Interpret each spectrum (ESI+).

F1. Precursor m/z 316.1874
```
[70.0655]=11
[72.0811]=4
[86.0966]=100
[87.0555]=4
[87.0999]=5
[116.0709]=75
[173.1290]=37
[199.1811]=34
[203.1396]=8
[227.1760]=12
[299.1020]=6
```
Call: [M+H]+ of C14H25N3O5; a weak lead is Ser-Leu-Pro, CC(C)CC(NC(=O)C(N)CO)C(=O)N1CCCC1C(=O)O or something close to it. Likely class: Carboxylic acids and derivatives. (p = 0.52). Observed at 1.7 min.
Possible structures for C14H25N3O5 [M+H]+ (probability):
Ser-Ile-Pro, CCC(C)C(NC(=O)C(N)CO)C(=O)N1CCCC1C(=O)O, p=0.17
Ser-Leu-Pro, CC(C)CC(NC(=O)C(N)CO)C(=O)N1CCCC1C(=O)O, p=0.05
Ile-Ser-Pro, CCC(C)C(N)C(=O)NC(CO)C(=O)N1CCCC1C(=O)O, p=0.05
not listed, p=0.73
Assigned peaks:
70.0655 = C4H8N+
72.0811 = C4H10N+
86.0966 = C5H12N+
87.0555 = C3H7N2O+
116.0709 = C5H10NO2+
173.1290 = C8H17N2O2+
199.1811 = C11H23N2O+
203.1396 = C9H19N2O3+
227.1760 = C12H23N2O2+ (C2H3NO3 lost)

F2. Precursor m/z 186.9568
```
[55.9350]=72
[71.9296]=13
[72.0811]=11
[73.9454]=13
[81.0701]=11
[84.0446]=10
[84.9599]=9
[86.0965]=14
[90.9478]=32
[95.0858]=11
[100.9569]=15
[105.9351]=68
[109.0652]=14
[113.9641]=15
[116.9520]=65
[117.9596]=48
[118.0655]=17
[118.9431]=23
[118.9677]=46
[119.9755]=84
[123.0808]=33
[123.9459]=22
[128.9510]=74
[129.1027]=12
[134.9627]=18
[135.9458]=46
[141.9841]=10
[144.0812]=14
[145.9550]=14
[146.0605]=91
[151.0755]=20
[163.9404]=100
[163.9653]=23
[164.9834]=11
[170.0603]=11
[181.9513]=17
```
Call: Reads as inorganic or metal-containing ion. (p = 0.80). Observed at 1.7 min.

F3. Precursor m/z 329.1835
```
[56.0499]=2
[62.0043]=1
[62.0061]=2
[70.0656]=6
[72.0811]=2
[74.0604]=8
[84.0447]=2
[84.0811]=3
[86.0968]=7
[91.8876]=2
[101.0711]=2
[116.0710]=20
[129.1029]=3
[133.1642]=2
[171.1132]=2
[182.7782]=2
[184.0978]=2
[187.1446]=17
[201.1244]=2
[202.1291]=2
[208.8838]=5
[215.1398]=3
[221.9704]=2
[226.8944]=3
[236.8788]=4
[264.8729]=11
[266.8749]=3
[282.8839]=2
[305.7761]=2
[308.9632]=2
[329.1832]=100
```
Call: By mass alone: 171.1132 C8H15N2O2+, 129.1029 C6H13N2O+, 116.0710 C5H10NO2+, 101.0711 C4H9N2O+, 86.0968 C5H12N+, 84.0811 C5H10N+, 84.0447 C4H6NO+, 74.0604 C3H8NO+, 72.0811 C4H10N+, 70.0656 C4H8N+, 56.0499 C3H6N+. Possible markers: 86.0968 (leucine or isoleucine immonium), 70.0656 (proline immonium). Observed at 1.8 min.

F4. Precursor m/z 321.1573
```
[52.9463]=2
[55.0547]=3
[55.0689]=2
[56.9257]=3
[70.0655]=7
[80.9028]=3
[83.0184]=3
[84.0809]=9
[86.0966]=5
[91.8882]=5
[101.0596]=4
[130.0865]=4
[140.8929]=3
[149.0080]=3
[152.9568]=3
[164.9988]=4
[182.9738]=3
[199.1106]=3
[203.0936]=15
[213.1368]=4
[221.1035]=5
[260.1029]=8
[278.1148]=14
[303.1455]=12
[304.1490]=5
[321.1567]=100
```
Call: By mass alone: 130.0865 C6H12NO2+, 101.0596 C5H9O2+, 86.0966 C5H12N+, 84.0809 C5H10N+, 70.0655 C4H8N+, 55.0547 C4H7+. Possible markers: 86.0966 (leucine or isoleucine immonium), 84.0809 (lysine or pipecolate immonium), 70.0655 (proline immonium). Observed at 1.7 min.

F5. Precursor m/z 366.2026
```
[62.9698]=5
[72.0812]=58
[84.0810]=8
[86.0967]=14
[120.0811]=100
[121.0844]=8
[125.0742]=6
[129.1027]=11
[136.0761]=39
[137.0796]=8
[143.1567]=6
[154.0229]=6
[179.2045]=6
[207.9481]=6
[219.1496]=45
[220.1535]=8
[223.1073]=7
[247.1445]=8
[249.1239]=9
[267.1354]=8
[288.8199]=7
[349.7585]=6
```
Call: C18H28N3O5+; most likely C18H27N3O5 as [M+H]+. No structure assigned. Likely class: Polypeptides. (p = 0.97). Observed at 1.7 min.
Possible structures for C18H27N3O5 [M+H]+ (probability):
Val-Phe-Thr, CC(C)C(N)C(=O)NC(Cc1ccccc1)C(=O)NC(C(=O)O)C(C)O, p=0.30
Phe-Val-Thr, CC(C)C(NC(=O)C(N)Cc1ccccc1)C(=O)NC(C(=O)O)C(C)O, p=0.03
not listed, p=0.67
Assigned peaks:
72.0812 = C4H10N+
84.0810 = C5H10N+
86.0967 = C5H12N+
120.0811 = C8H10N+
129.1027 = C6H13N2O+
136.0761 = C8H10NO+
219.1496 = C13H19N2O+
223.1073 = C11H15N2O3+
247.1445 = C14H19N2O2+
249.1239 = C13H17N2O3+
267.1354 = C13H19N2O4+ (C5H9NO lost)

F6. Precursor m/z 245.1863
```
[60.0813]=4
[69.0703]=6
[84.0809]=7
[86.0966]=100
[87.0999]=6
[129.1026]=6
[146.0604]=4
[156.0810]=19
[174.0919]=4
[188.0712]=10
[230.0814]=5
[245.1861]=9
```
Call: [M+H]+ of C12H24N2O3; probably Leucylleucine, CC(C)CC(N)C(=O)NC(CC(C)C)C(=O)O or a near isomer. Likely class: Carboxylic acids and derivatives. (p = 0.74). Observed at 1.7 min.
Assigned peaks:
60.0813 = C3H10N+
69.0703 = C5H9+
84.0809 = C5H10N+
86.0966 = C5H12N+
129.1026 = C6H13N2O+
245.1861 = C12H25N2O3+ precursor

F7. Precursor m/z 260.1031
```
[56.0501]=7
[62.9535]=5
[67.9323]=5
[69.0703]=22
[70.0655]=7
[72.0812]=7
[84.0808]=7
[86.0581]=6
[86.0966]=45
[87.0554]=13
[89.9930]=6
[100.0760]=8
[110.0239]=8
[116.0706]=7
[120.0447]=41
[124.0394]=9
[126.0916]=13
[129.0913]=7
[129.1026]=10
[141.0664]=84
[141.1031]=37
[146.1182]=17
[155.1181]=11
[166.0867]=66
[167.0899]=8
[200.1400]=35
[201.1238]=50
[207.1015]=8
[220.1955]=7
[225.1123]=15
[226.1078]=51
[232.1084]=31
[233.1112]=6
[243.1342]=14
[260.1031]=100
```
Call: Ion formula C13H14N3O3+; adduct and structure open. This ion alone may not settle the call. Observed at 1.8 min.

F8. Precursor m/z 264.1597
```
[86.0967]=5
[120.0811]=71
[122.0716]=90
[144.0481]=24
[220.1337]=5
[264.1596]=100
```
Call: Best ion formula, uncertain: C15H22NO3+. This spectrum alone may not be enough to confirm it. Observed at 1.8 min.

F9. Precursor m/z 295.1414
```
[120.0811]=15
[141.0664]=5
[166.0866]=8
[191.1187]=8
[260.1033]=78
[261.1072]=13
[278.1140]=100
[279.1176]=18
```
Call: C13H19N4O4+; most likely C13H15N3O4 as [M+NH4]+. No structure assigned. (p = 0.80). Observed at 1.8 min.
Assigned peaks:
120.0811 = C8H10N+
141.0664 = C6H9N2O2+
166.0866 = C9H12NO2+
191.1187 = C11H15N2O+
260.1033 = C13H14N3O3+ (H2O + NH3 lost)
278.1140 = C13H16N3O4+ (NH3 lost)

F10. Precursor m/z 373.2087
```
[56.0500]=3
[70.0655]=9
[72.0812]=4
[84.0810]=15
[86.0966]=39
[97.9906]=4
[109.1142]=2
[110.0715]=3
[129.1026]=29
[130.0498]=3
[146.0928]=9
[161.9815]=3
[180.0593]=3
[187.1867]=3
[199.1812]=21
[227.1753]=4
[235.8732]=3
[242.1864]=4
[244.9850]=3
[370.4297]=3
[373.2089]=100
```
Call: By mass alone: 146.0928 C5H12N3O2+, 130.0498 C5H8NO3+, 129.1026 C6H13N2O+, 110.0715 C5H8N3+, 86.0966 C5H12N+, 84.0810 C5H10N+, 72.0812 C4H10N+, 70.0655 C4H8N+, 56.0500 C3H6N+. Possible markers: 86.0966 (leucine or isoleucine immonium), 84.0810 (lysine or pipecolate immonium), 70.0655 (proline immonium). Tentative formulas, best first: C16H29N4O6+, score 0.48. Observed at 1.7 min.

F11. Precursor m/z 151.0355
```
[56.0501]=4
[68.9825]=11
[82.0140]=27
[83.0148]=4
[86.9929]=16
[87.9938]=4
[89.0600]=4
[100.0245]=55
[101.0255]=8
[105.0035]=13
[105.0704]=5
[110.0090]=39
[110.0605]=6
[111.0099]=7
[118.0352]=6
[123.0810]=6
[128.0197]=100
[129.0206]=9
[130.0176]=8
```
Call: Probably not a sample metabolite as such: magnesium adduct ion, MgC5H7N2O2+. (p = 0.79). Observed at 1.8 min.

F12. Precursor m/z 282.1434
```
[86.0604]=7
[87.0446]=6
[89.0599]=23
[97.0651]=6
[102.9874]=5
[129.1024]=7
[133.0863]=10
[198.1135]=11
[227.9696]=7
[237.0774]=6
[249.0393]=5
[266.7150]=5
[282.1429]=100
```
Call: C11H21N3NaO4+; most likely C11H21N3O4 as [M+Na]+. No structure assigned. Likely class: Carboxylic acids and derivatives. This ion alone may not settle the call. (p = 0.84). Observed at 1.8 min.
Assigned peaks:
86.0604 = C4H8NO+
87.0446 = C4H7O2+
89.0599 = C4H9O2+
97.0651 = C6H9O+
129.1024 = C6H13N2O+
133.0863 = C6H13O3+
198.1135 = C10H16NO3+ (CH5N2NaO lost)
282.1429 = C11H21N3NaO4+ precursor

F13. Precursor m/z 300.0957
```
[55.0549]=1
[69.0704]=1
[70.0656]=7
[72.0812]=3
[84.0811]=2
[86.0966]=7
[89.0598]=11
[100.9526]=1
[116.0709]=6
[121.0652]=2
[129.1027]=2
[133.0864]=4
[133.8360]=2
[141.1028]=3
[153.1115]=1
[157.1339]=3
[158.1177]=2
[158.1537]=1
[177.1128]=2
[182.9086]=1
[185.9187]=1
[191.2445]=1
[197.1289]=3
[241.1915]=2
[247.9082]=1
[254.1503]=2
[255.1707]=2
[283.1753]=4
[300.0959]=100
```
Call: C13H15N3NaO4+; most likely C13H15N3O4 as [M+Na]+. No structure assigned. This ion alone may not settle the call. (p = 0.81). Observed at 1.8 min.
Assigned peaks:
55.0549 = C4H7+
69.0704 = C5H9+
70.0656 = C4H8N+
72.0812 = C4H10N+
84.0811 = C5H10N+
86.0966 = C5H12N+
89.0598 = C4H9O2+
116.0709 = C5H10NO2+
121.0652 = C8H9O+
141.1028 = C7H13N2O+
300.0959 = C13H15N3NaO4+ precursor

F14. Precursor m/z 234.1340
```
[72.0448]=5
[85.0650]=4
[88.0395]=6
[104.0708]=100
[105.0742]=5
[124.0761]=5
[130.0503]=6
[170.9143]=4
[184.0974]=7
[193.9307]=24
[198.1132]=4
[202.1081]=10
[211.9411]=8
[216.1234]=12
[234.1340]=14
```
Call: [M+H]+ of C10H19NO5; best candidate, uncertain: Methyl pantothenate, COC(=O)CCNC(=O)C(O)C(C)(C)CO. Likely class: Carboxylic acids and derivatives. (p = 0.54). Observed at 1.8 min.
Possible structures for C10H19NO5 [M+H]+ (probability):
Methyl pantothenate, COC(=O)CCNC(=O)C(O)C(C)(C)CO, p=0.54
not listed, p=0.46
Assigned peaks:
72.0448 = C3H6NO+
85.0650 = C5H9O+
88.0395 = C3H6NO2+
104.0708 = C4H10NO2+
124.0761 = C7H10NO+
130.0503 = C5H8NO3+
184.0974 = C9H14NO3+ (CH6O2 lost)
198.1132 = C10H16NO3+ (2 H2O lost)
202.1081 = C9H16NO4+ (CH4O lost)
216.1234 = C10H18NO4+ (H2O lost)
234.1340 = C10H20NO5+ precursor

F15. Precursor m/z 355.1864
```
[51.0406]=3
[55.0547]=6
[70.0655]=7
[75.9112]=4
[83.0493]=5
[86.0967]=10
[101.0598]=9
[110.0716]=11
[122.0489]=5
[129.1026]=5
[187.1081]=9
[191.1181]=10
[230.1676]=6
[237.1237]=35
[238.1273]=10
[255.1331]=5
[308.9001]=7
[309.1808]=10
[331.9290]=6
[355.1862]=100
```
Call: Best ion formula, uncertain: C17H27N2O6+. This scan alone may not settle the call. (p = 0.73). Observed at 1.7 min.
Possible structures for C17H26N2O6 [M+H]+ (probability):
CC(=O)N1CCCC1C(=O)OCCCOC(=O)C1CCCN1C(C)=O, p=0.08
CC(C)CC1C(=O)N2CCCC2C2(O)OC(C(=O)O)(C(C)C)C(=O)N12, p=0.04
not listed, p=0.88
Assigned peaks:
55.0547 = C4H7+
70.0655 = C4H8N+
83.0493 = C5H7O+
86.0967 = C5H12N+
101.0598 = C5H9O2+
129.1026 = C6H13N2O+
187.1081 = C8H15N2O3+
191.1181 = C11H15N2O+
230.1676 = C16H22O+•
237.1237 = C12H17N2O3+
309.1808 = C16H25N2O4+ (CH2O2 lost)
355.1862 = C17H27N2O6+ precursor

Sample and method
Organism or sample type: Homo sapiens
Acquired on: Q Exactive
Sample: material form: aqueous; extract: methanol-water (1:1); treatment: vegan diet; method: Q Exactive, C18 reverse phase, positive mode; material: feces
Study: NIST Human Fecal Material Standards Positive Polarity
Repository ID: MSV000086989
